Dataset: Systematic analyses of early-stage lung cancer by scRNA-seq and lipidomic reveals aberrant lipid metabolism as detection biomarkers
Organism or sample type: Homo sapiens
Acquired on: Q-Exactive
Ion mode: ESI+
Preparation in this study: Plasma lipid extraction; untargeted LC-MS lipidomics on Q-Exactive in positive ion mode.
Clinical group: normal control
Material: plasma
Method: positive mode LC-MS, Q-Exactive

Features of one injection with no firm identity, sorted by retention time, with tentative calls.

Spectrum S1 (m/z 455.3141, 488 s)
413.2675 (1.00) "C24H38NaO4+";
414.2706 (0.54);
455.3129 (0.24) "C27H44NaO4+ (precursor)";
59.0611 (0.12);
71.0863 (0.10) "C5H11+";
301.1417 (0.09) "C16H22NaO4+";
85.1020 (0.09) "C6H13+";
88.1128 (0.06);
57.0706 (0.06) "C4H9+";
101.0602 (0.05) "C5H9O2+";
189.0159 (0.04) "C8H6NaO4+"
Result: Ion formula probably C27H44NaO4+.
Structure candidates for C27H44O4 [M+Na]+, most likely first: 0.29 1-O-hexadecyl 2-O-propan-2-yl benzene-1,2-dicarboxylate, CCCCCCCCCCCCCCCCOC(=O)c1ccccc1C(=O)OC(C)C; 0.71 none of these

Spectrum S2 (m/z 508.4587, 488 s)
89.0605 (1.00);
468.3826 (0.97);
491.4324 (0.72) "C28H59O6+";
91.9315 (0.37);
133.0867 (0.31);
59.0615 (0.27);
71.0863 (0.27) "C5H11+";
453.3571 (0.23);
57.0707 (0.21) "C4H9+";
492.4355 (0.17);
85.1020 (0.14) "C6H13+";
88.1129 (0.07);
177.1121 (0.06);
69.0706 (0.06) "C5H9+"
Result: C28H62NO6+; most likely C28H58O6 as [M+NH4]+. No structure assigned. Class: Organooxygen compounds.
Structure candidates for C28H58O6 [M+NH4]+, most likely first: 0.49 2-[2-[2-[2-(2-octadecoxyethoxy)ethoxy]ethoxy]ethoxy]ethanol, CCCCCCCCCCCCCCCCCCOCCOCCOCCOCCOCCO; 0.51 none of these

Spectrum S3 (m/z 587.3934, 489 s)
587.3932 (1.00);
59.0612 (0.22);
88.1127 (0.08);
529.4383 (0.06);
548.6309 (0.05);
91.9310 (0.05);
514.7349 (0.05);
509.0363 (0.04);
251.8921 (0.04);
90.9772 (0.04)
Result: Ion formula probably C33H56NaO7+. Another ion of the same compound would help confirm this.
